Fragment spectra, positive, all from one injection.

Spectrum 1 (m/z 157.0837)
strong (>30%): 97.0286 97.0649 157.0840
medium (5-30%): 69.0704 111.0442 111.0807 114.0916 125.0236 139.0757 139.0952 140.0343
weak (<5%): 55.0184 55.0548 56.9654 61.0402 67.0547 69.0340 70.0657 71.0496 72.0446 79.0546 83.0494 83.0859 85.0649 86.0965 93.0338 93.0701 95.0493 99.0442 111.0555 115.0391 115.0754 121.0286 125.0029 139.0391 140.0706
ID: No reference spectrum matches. Formula: undetermined. Fragments with one fitting formula: 115.0754 C6H11O2+, 111.0442 C6H7O2+, 99.0442 C5H7O2+, 97.0286 C5H5O2+, 83.0494 C5H7O+. It comes off at 0.5 min.

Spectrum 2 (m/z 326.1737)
strong (>30%): 104.1072 [C5H14NO+] 184.0737 [C5H15NO4P+]
medium (5-30%): 70.0657 [C4H8N+] 85.0287 [C4H5O2+] 86.0965 [C5H12N+] 110.0716 125.0004 [C2H6O4P+] 194.1044 283.1294 308.1614
weak (<5%): 57.9311 125.0962 136.0759 190.0731 194.0899 213.1249 225.1438 308.1143
ID: C13H29NO6P+; most likely C13H28NO6P as [M+H]+. No structure assigned. It comes off at 0.5 min.

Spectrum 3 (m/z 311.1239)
strong (>30%): 80.0498 [C5H6N+] 236.0922 [C12H14NO4+ loss of C2H5NO2] 311.1249 [precursor]
medium (5-30%): 70.0656 [C4H8N+] 81.0338 [C5H5O+] 82.0656 [C5H8N+] 83.0493 [C5H7O+] 83.0609 [C4H7N2+] 84.0446 [C4H6NO+] 85.0285 [C4H5O2+] 98.0601 [C5H8NO+] 99.0443 [C5H7O2+] 100.0759 [C5H10NO+] 136.0759 [C8H10NO+] 141.0658 [C6H9N2O2+] 154.9426 167.0705 [C9H11O3+] 169.0497 [C8H9O4+] 172.9535 177.0550 [C10H9O3+] 182.0816 [C9H12NO3+] 186.0560 [C11H8NO2+] 191.0228 204.0665 [C11H10NO3+] 213.0022 213.0434 214.1274 218.0810 [C12H12NO3+ loss of C2H7NO3] 231.0170 231.0543 251.1056 267.1382 293.1273 294.1170
weak (<5%): 177.1035 293.7425
ID: Ion formula probably C14H19N2O6+. It comes off at 0.4 min.

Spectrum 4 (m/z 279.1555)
strong (>30%): 85.0398 [C3H5N2O+] 86.0603 [C4H8NO+] 87.0443 [C4H7O2+] 89.0599 [C4H9O2+] 236.1497 [C10H22NO5+ loss of HNCO]
medium (5-30%): 70.0655 [C4H8N+] 116.0707 [C5H10NO2+] 123.0441 [C7H7O2+] 130.0507 [C5H8NO3+] 131.0704 [C6H11O3+] 133.0318 133.0861 [C6H13O3+] 136.0759 [C8H10NO+] 149.0233 [C8H5O3+] 150.0588 181.0358 195.1227 [C8H19O5+ loss of C3H4N2O] 219.0743 219.1233 [C10H19O5+ loss of CH4N2O] 233.0707 251.0808
weak (<5%): 57.0452 72.0275 72.0713 84.0447 [C4H6NO+] 91.0542 104.0194 104.0529 147.0444 151.0969 [C6H15O4+] 163.0283 177.0540 189.0434 207.0534 233.0470
ID: Ion formula probably C11H23N2O6+. Class: Carboxylic acids and derivatives. It comes off at 0.5 min.

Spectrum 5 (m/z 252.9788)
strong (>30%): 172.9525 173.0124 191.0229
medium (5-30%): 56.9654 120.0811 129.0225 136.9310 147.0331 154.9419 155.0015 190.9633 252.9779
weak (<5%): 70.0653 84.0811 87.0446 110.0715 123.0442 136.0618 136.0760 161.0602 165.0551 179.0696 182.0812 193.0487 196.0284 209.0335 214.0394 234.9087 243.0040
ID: Reads as metal adduct ion. It comes off at 0.5 min.

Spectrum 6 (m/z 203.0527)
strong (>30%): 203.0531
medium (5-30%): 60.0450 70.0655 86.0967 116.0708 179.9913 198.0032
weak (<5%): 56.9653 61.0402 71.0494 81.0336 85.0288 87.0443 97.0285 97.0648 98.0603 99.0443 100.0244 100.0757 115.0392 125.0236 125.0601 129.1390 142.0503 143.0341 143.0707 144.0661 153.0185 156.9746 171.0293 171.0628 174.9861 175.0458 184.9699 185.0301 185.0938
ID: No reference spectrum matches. Formula: undetermined. Fragments with one fitting formula: 60.0450 C2H6NO+. It comes off at 0.5 min.

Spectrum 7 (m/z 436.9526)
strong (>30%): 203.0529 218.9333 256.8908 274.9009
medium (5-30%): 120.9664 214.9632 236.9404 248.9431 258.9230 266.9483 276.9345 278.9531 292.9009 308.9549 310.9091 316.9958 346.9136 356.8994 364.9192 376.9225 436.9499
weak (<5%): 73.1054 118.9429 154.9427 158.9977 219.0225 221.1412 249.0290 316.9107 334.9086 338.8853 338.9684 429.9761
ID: Reads as inorganic or metal-containing ion. It comes off at 0.4 min.

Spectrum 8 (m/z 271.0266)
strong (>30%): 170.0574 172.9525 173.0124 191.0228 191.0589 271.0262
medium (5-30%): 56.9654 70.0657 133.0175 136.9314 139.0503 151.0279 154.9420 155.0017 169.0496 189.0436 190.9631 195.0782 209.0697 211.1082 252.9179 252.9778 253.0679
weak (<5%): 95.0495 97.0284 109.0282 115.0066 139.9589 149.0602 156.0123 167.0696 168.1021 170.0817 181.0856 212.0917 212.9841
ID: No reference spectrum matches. Formula: undetermined. Fragments with one fitting formula: 169.0496 C8H9O4+, 109.0282 C6H5O2+, 97.0284 C5H5O2+, 95.0495 C6H7O+, 70.0657 C4H8N+. It comes off at 0.5 min.

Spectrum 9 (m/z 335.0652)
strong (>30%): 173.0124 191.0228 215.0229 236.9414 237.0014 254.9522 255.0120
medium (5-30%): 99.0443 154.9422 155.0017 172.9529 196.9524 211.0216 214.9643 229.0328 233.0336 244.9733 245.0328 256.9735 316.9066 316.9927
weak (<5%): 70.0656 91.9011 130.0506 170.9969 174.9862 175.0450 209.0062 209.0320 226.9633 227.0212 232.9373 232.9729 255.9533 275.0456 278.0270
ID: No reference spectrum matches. Formula: undetermined. Losses from the precursor: C6H10O5 to 173.0124, C6H12O6 to 155.0017. Fragments with one fitting formula: 99.0443 C5H7O2+. It comes off at 0.4 min.

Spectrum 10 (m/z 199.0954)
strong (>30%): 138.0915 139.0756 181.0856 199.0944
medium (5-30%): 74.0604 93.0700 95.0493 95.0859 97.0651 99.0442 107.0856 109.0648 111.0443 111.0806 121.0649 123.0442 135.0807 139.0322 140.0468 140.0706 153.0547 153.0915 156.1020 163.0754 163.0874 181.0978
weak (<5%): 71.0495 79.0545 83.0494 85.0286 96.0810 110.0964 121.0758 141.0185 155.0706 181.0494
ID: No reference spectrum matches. Formula: undetermined. Losses from the precursor: H2O to 181.0856, 2 H2O to 163.0754, C2H6O to 153.0547. Fragments with one fitting formula: 155.0706 C8H11O3+, 153.0915 C9H13O2+, 153.0547 C8H9O3+, 141.0185 C6H5O4+, 140.0706 C7H10NO2+, 139.0756 C8H11O2+, 138.0915 C8H12NO+, 135.0807 C9H11O+, 123.0442 C7H7O2+, 121.0758 C7H9N2+, 121.0649 C8H9O+, 111.0806 C7H11O+, 111.0443 C6H7O2+, 109.0648 C7H9O+, 107.0856 C8H11+, 99.0442 C5H7O2+, 97.0651 C6H9O+, 96.0810 C6H10N+, 95.0859 C7H11+, 95.0493 C6H7O+, 93.0700 C7H9+, 85.0286 C4H5O2+, 83.0494 C5H7O+, 79.0545 C6H7+, 74.0604 C3H8NO+, 71.0495 C4H7O+. It comes off at 0.5 min.

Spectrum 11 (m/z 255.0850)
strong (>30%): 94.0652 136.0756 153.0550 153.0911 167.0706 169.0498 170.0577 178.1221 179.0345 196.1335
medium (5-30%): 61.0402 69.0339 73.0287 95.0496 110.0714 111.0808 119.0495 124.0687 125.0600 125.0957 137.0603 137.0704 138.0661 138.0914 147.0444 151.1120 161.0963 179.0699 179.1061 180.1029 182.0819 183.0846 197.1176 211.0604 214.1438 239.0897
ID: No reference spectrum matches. Formula: undetermined. Fragments with one fitting formula: 169.0498 C8H9O4+, 167.0706 C9H11O3+, 153.0550 C8H9O3+, 151.1120 C10H15O+, 138.0661 C6H8N3O+, 137.0603 C8H9O2+, 136.0756 C8H10NO+, 125.0600 C7H9O2+, 111.0808 C7H11O+, 110.0714 C5H8N3+, 95.0496 C6H7O+, 94.0652 C6H8N+, 73.0287 C3H5O2+, 69.0339 C4H5O+. It comes off at 0.5 min.

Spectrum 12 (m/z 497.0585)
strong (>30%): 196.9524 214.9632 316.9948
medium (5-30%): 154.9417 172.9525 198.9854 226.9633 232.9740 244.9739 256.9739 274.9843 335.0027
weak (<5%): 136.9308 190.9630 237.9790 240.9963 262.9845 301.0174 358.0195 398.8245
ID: Reads as inorganic or metal-containing ion. It comes off at 0.4 min.

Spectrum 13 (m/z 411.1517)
strong (>30%): 136.0759 [C8H10NO+]
medium (5-30%): 70.0656 [C4H8N+] 87.0557 [C3H7N2O+] 88.0398 [C3H6NO2+] 119.0493 [C8H7O+] 133.0610 [C4H9N2O3+] 172.9524 233.0930 [C12H13N2O3+] 242.9936 248.0881 [C8H14N3O6+] 251.1031 [C12H15N2O4+] 279.0981 [C13H15N2O5+] 313.0352 331.0423
weak (<5%): 50.0482 134.8233 154.9420 213.0512 [C8H9N2O5+] 237.0340
ID: Tentatively Tyr-Asp-Asn, NC(=O)CC(NC(=O)C(CC(=O)O)NC(=O)C(N)Cc1ccc(O)cc1)C(=O)O or a related isomer (C17H22N4O8, [M+H]+). Class: Polypeptides. It comes off at 0.4 min.
Structure candidates for C17H22N4O8 [M+H]+, most likely first: Tyr-Asp-Asn, NC(=O)CC(NC(=O)C(CC(=O)O)NC(=O)C(N)Cc1ccc(O)cc1)C(=O)O 0.67 | something else 0.33

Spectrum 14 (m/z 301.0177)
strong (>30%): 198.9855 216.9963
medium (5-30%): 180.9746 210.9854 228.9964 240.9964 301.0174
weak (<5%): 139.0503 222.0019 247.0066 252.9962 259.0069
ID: Reads as inorganic or metal-containing ion. A better scan would help confirm this. It comes off at 0.4 min.

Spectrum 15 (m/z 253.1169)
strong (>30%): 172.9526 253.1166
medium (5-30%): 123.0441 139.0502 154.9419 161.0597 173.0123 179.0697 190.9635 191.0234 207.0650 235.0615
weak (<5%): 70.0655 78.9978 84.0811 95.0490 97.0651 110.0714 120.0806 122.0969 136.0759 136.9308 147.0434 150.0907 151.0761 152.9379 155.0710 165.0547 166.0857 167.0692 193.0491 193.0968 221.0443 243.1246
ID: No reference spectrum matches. Formula: undetermined. Losses from the precursor: C2H4O2 to 193.0968. Fragments with one fitting formula: 155.0710 C8H11O3+, 139.0502 C6H7N2O2+, 136.0759 C8H10NO+, 123.0441 C7H7O2+, 122.0969 C8H12N+, 120.0806 C8H10N+, 110.0714 C5H8N3+, 97.0651 C6H9O+, 95.0490 C6H7O+, 84.0811 C5H10N+, 70.0655 C4H8N+. It comes off at 0.5 min.

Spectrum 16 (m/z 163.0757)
strong (>30%): 105.0337 [C7H5O+ loss of C3H6O] 163.0755 [precursor]
medium (5-30%): 62.9904 99.0013 101.0171 117.0118 135.0807 [C9H11O+ loss of CO] 147.9762
weak (<5%): 78.9674 85.0287 95.0493 105.0121 107.0493 107.0858 116.0039 117.0700 121.0650 [C8H9O+ loss of C2H2O] 121.9731 146.0604
ID: C10H11O2+; most likely C10H10O2 as [M+H]+. No structure assigned. It comes off at 0.5 min.
Structure candidates for C10H10O2 [M+H]+, most likely first: Allyl benzoate, C=CCOC(=O)c1ccccc1 0.25 | Benzoylacetone, CC(=O)CC(=O)c1ccccc1 0.16 | 1-(7-methoxycyclohepta-1,3,4,6-tetraen-1-yl)ethanone, COC1=CC=C=CC=C1C(C)=O 0.15 | 3-hydroxy-1-phenylbut-3-en-1-one, C=C(O)CC(=O)c1ccccc1 0.09 | something else 0.35

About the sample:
Sample origin: Homo sapiens
MS platform: Q Exactive
Sample: method: C18 reverse phase, positive ESI, Q Exactive; time: day 14; clinical group: Staphylococcus aureus device infection; treatment: bacteriophage therapy with antibiotics; material: saliva swab; extract: methanol-water (4:1)
Dataset: Bacteriophage
Tags: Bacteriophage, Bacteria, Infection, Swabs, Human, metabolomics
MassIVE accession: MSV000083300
